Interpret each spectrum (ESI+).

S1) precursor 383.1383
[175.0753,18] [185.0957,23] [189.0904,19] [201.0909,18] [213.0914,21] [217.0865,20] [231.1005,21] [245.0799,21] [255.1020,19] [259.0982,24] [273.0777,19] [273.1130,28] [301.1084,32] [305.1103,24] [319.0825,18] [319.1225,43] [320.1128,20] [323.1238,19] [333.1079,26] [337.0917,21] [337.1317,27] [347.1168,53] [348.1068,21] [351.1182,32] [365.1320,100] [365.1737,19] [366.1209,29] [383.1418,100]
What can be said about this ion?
Reads as calcium adduct ion (CaC12H29N3O6S+). Eluted at 149 s.

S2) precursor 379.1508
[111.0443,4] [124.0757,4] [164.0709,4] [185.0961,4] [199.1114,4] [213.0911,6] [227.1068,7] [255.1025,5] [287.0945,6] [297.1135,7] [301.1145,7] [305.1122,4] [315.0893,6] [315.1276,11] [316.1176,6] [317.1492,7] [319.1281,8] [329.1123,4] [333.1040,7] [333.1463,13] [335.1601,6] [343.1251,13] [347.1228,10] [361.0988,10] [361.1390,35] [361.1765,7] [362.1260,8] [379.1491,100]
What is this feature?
Best ion formula, uncertain: C18H23N2O7+. This scan alone may not settle the call. Eluted at 149 s.
Peaks:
- 379.1491 C18H23N2O7+ precursor
- 361.1390 C18H21N2O6+
- 347.1228 C17H19N2O6+
- 335.1601 C17H23N2O5+
- 329.1123 C17H17N2O5+
- 319.1281 C16H19N2O5+
- 317.1492 C17H21N2O4+
- 316.1176 C17H18NO5+
- 305.1122 C15H17N2O5+
- 301.1145 C13H19NO7+•
- 255.1025 C16H15O3+
- 227.1068 C15H15O2+
- 213.0911 C14H13O2+
- 199.1114 C14H15O+
- 185.0961 C13H13O+
- 164.0709 C9H10NO2+
- 124.0757 C7H10NO+
- 111.0443 C6H7O2+

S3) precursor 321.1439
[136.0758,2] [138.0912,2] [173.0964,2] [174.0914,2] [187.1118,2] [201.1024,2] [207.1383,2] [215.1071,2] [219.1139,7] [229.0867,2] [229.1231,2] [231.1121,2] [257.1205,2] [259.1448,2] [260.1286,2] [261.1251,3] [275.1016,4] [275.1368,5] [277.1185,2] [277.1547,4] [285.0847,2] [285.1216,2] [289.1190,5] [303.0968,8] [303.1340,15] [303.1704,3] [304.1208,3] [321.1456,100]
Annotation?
Best ion formula, uncertain: C16H21N2O5+. Eluted at 150 s.
Peaks:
- 321.1456 C16H21N2O5+ precursor
- 303.1340 C16H19N2O4+
- 289.1190 C15H17N2O4+
- 277.1547 C15H21N2O3+
- 277.1185 C14H17N2O4+
- 260.1286 C15H18NO3+
- 259.1448 C15H19N2O2+
- 231.1121 C13H15N2O2+
- 229.1231 C15H17O2+
- 229.0867 C14H13O3+
- 215.1071 C14H15O2+
- 207.1383 C13H19O2+
- 201.1024 C12H13N2O+
- 187.1118 C13H15O+
- 174.0914 C11H12NO+
- 173.0964 C12H13O+
- 138.0912 C8H12NO+
- 136.0758 C8H10NO+
Chance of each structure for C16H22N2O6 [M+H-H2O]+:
- Pyriferine b, C=C1CCC(OC)C(=O)C1=C(O)C1(C)NC(=O)CCC(N)C(=O)O1 (0.12)
- other (0.88)

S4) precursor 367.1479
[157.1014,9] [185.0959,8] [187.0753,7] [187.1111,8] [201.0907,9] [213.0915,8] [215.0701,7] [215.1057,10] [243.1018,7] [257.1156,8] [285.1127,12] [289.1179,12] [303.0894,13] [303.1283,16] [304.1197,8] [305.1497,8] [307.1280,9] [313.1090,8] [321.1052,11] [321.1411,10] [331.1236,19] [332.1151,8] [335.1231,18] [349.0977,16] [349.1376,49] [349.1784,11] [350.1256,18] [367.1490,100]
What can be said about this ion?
Mass differences fit H2O to 349.1376, C2H6O to 321.1052, C2H4O2 to 307.1280. By mass alone: 157.1014 C12H13+. Eluted at 150 s.

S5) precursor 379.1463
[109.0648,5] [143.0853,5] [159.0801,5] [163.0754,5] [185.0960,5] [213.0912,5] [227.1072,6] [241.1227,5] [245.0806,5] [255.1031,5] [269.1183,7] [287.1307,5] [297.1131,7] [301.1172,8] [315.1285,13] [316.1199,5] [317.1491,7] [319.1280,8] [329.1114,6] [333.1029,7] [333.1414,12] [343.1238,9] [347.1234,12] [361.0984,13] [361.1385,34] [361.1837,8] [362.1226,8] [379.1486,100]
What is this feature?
Mass differences fit CH2O2 to 333.1414. By mass alone: 143.0853 C11H11+, 109.0648 C7H9O+. Eluted at 151 s.

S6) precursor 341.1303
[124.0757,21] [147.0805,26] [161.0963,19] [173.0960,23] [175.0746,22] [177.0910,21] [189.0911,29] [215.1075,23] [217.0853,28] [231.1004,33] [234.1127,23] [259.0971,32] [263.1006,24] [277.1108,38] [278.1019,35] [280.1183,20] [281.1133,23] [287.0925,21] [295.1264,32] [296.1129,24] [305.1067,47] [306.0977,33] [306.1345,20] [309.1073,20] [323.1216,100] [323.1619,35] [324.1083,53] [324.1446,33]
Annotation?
By mass alone: 124.0757 C7H10NO+. Eluted at 151 s.

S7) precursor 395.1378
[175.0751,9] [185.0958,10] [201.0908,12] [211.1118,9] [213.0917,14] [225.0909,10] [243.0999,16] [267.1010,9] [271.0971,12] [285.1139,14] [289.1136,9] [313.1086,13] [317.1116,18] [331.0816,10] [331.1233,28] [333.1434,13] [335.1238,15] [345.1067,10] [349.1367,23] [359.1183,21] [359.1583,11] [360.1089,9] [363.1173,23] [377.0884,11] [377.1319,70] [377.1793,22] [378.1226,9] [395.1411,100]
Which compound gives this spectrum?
No confident match or formula. Eluted at 151 s.

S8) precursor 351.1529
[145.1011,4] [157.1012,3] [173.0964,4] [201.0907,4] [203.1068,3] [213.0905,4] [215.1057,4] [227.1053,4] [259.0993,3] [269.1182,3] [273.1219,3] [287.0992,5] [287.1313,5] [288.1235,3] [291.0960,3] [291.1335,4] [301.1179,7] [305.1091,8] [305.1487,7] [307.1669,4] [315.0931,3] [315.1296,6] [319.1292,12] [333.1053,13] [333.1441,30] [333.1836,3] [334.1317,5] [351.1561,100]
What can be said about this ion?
Mass differences fit CH2O2 to 305.1487. By mass alone: 157.1012 C12H13+, 145.1011 C11H13+. Eluted at 151 s.

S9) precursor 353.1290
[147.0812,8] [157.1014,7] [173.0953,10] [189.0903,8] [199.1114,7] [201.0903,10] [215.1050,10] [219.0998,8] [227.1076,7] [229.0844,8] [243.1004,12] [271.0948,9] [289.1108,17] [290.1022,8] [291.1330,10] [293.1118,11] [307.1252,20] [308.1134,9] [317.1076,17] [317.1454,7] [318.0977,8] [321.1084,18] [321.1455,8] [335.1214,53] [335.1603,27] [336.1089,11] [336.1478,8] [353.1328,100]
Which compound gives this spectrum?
Likely metal adduct ion. Eluted at 151 s.

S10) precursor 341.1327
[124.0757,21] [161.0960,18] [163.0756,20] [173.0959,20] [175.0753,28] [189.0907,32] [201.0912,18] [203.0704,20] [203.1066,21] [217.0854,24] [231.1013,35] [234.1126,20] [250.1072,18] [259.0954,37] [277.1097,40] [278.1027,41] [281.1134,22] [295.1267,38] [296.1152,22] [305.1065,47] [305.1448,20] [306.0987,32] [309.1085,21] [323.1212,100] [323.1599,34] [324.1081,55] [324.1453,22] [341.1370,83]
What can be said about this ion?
Ion formula C15H21N2O7+; adduct and structure open. Eluted at 152 s.
Peaks:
- 341.1370 C15H21N2O7+ precursor
- 324.1081 C15H18NO7+
- 309.1085 C14H17N2O6+
- 281.1134 C13H17N2O5+
- 278.1027 C14H16NO5+
- 250.1072 C13H16NO4+
- 234.1126 C13H16NO3+
- 231.1013 C14H15O3+
- 217.0854 C13H13O3+
- 203.1066 C13H15O2+
- 203.0704 C12H11O3+
- 201.0912 C13H13O2+
- 189.0907 C12H13O2+
- 175.0753 C11H11O2+
- 173.0959 C12H13O+
- 163.0756 C10H11O2+
- 161.0960 C11H13O+
- 124.0757 C7H10NO+

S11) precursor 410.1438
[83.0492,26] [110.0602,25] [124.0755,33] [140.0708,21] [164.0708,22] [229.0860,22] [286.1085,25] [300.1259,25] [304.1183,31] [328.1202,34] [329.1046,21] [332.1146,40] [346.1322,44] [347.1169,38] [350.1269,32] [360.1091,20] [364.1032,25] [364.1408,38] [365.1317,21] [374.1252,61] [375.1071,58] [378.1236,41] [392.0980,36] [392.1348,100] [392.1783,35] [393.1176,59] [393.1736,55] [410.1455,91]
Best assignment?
Best ion formula, uncertain: C19H24NO9+. Eluted at 152 s.

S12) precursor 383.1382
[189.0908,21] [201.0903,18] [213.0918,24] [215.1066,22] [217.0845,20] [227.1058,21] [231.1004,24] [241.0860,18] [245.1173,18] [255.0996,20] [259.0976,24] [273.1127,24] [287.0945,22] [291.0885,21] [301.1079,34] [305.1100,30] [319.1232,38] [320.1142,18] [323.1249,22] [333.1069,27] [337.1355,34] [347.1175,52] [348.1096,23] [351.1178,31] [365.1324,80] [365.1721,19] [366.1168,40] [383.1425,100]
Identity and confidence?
Reads as calcium adduct ion (CaC12H29N3O6S+). Eluted at 152 s.

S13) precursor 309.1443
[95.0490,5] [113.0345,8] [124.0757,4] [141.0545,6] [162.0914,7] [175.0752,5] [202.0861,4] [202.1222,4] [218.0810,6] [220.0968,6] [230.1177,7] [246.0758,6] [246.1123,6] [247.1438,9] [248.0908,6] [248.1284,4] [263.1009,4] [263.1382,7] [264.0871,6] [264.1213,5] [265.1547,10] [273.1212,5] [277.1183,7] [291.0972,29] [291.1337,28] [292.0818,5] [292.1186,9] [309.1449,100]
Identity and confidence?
Ion formula C15H21N2O5+; adduct and structure open. Eluted at 153 s.
Peaks:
- 309.1449 C15H21N2O5+ precursor
- 292.1186 C15H18NO5+
- 291.1337 C15H19N2O4+
- 277.1183 C14H17N2O4+
- 265.1547 C14H21N2O3+
- 264.0871 C13H14NO5+
- 263.1382 C14H19N2O3+
- 248.1284 C14H18NO3+
- 248.0908 C13H14NO4+
- 247.1438 C14H19N2O2+
- 246.1123 C14H16NO3+
- 246.0758 C13H12NO4+
- 230.1177 C14H16NO2+
- 220.0968 C12H14NO3+
- 218.0810 C12H12NO3+
- 202.1222 C13H16NO+
- 202.0861 C12H12NO2+
- 175.0752 C11H11O2+
- 162.0914 C10H12NO+
- 141.0545 C7H9O3+
- 124.0757 C7H10NO+
- 113.0345 C4H5N2O2+
- 95.0490 C6H7O+

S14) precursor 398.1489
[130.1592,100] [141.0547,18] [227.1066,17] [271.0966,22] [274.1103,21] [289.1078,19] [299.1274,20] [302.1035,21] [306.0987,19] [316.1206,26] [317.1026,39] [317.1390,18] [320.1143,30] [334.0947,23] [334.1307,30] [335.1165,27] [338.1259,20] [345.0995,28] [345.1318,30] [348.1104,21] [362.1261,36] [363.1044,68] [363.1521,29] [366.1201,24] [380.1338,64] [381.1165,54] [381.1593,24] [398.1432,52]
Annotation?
By mass alone: 141.0547 C7H9O3+, 130.1592 C8H20N+. Eluted at 153 s.

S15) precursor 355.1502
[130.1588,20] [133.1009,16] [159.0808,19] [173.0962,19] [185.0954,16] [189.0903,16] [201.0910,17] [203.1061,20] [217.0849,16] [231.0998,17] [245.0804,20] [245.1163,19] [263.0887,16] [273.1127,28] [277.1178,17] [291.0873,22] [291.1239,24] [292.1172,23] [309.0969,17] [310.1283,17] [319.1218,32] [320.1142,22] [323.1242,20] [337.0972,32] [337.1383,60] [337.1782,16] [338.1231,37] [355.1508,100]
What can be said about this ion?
Best ion formula, uncertain: C16H23N2O7+. This ion alone may not settle the call. Eluted at 153 s.
Peaks:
- 355.1508 C16H23N2O7+ precursor
- 338.1231 C16H20NO7+
- 337.1383 C16H21N2O6+
- 323.1242 C15H19N2O6+
- 310.1283 C15H20NO6+
- 309.0969 C15H17O7+
- 292.1172 C15H18NO5+
- 291.0873 C15H15O6+
- 277.1178 C14H17N2O4+
- 245.1163 C15H17O3+
- 245.0804 C14H13O4+
- 203.1061 C13H15O2+
- 201.0910 C13H13O2+
- 189.0903 C12H13O2+
- 185.0954 C13H13O+
- 173.0962 C12H13O+
- 159.0808 C11H11O+
- 133.1009 C10H13+

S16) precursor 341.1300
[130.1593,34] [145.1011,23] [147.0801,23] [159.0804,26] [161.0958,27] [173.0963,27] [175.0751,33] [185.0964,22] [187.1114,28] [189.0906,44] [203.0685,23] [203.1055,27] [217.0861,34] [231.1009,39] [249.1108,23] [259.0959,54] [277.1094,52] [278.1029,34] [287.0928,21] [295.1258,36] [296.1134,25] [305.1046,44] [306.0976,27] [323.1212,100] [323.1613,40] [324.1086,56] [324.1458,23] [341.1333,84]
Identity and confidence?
Mass differences fit CH2O2 to 295.1258. By mass alone: 145.1011 C11H13+, 130.1593 C8H20N+. Eluted at 154 s.

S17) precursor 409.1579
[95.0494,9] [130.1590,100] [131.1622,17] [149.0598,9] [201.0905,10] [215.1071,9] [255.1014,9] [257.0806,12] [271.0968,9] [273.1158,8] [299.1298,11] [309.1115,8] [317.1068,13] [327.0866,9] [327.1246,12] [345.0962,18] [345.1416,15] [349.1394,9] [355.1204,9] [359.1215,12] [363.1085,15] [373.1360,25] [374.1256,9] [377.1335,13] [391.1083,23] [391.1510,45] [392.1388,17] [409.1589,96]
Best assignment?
Mass differences fit 2 H2O to 373.1360, CH2O2 + H2O to 345.1416. By mass alone: 130.1590 C8H20N+, 95.0494 C6H7O+. Eluted at 154 s.

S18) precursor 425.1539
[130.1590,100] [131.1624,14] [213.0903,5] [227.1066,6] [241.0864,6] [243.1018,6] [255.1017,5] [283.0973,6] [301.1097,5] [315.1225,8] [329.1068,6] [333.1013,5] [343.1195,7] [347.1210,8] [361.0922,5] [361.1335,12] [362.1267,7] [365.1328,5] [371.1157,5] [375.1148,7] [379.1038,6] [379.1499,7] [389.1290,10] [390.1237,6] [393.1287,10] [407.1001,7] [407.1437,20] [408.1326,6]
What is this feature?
Tentative formulas, best first: C23H25N2O4S+, score 0.11. Mass differences fit H2O to 407.1437, CH4O to 393.1287. By mass alone: 130.1590 C8H20N+. Eluted at 154 s.

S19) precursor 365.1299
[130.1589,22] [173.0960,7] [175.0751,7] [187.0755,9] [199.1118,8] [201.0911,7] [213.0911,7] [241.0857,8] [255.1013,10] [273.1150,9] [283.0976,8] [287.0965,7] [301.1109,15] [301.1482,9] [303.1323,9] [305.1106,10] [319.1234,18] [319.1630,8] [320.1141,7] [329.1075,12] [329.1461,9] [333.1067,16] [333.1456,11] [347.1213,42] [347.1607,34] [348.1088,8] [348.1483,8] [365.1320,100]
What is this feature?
By mass alone: 130.1589 C8H20N+. Eluted at 155 s.

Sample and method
Source given for the study: environmental samples
Mass spectrometer: Q Exactive
Material: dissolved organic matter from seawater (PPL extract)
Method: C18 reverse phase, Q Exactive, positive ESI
Extract: solid phase extraction (PPL), methanol
Data set: Lab ETNP 2017 and 2018
Accession: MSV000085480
